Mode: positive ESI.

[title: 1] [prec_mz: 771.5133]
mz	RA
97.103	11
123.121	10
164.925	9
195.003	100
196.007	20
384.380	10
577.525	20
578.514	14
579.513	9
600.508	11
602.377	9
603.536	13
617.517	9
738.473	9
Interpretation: C40H77NaO10P+; most likely C40H77O10P as [M+Na]+. No structure assigned. Class: Glycerophospholipids. RT 8.7 min.
Peak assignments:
- 97.103 C7H13+
- 195.003 C3H9NaO6P+
- 577.525 C37H69O4+

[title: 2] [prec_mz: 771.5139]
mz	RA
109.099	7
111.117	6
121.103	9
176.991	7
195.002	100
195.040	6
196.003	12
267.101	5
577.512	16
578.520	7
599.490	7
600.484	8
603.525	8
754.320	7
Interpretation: Tentative composition C40H77NaO10P+. RT 8.7 min.
Peak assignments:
- 111.117 C8H15+
- 121.103 C9H13+
- 176.991 C3H7NaO5P+
- 195.002 C3H9NaO6P+

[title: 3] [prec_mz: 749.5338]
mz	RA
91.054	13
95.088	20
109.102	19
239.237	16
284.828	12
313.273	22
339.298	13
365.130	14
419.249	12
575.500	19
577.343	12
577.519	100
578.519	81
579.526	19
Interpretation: C40H78O10P+; most likely C40H77O10P as [M+H]+. No structure assigned. Class: Glycerophospholipids. RT 8.7 min.
Peak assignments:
- 91.054 C7H7+
- 109.102 C8H13+
- 239.237 C16H31O+
- 313.273 C19H37O3+
- 577.519 C37H69O4+

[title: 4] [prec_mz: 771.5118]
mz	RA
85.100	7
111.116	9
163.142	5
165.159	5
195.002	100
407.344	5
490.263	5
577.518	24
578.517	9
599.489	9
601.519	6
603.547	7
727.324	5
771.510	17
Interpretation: Tentative composition C40H77NaO10P+. RT 8.7 min.
Peak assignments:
- 85.100 C6H13+
- 111.116 C8H15+
- 195.002 C3H9NaO6P+
- 603.547 C36H76O4P+
- 771.510 C40H77NaO10P+ (precursor)

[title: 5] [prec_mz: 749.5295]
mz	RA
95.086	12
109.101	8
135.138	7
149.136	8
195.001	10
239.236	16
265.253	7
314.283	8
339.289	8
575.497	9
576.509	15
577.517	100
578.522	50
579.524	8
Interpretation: C40H78O10P+; most likely C40H77O10P as [M+H]+. No structure assigned. Class: Glycerophospholipids. RT 8.9 min.
Peak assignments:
- 95.086 C7H11+
- 109.101 C8H13+
- 239.236 C16H31O+
- 265.253 C18H33O+
- 339.289 C21H39O3+

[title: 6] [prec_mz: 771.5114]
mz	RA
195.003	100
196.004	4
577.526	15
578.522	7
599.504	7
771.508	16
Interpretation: C40H77NaO10P+; most likely C40H77O10P as [M+Na]+. No structure assigned. Class: Glycerophospholipids. RT 8.9 min.
Peak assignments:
- 195.003 C3H9NaO6P+
- 771.508 C40H77NaO10P+ (precursor)

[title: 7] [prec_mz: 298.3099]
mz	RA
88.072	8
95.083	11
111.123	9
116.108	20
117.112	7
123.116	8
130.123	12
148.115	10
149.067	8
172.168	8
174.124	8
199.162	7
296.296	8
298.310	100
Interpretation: Tentative composition C19H40NO+. RT 9.0 min.

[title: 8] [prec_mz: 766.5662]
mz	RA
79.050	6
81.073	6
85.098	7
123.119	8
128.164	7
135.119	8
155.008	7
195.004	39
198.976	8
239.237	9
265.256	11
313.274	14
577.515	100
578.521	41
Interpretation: Tentative composition C40H81NO10P+. Class: Glycerophospholipids. RT 9.2 min.
Peak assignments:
- 123.119 C9H15+
- 135.119 C10H15+
- 195.004 C5H8O6P+
- 239.237 C16H31O+
- 313.274 C19H37O3+

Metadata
Source given for the study: environmental samples
Mass spectrometer: maXis
Preparation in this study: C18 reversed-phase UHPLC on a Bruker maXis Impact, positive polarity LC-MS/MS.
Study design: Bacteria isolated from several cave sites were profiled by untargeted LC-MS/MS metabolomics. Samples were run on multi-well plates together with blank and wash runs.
Setting: cave
Material: bacterial isolate
Data set: Cave Bacteria Metabolic Profiling
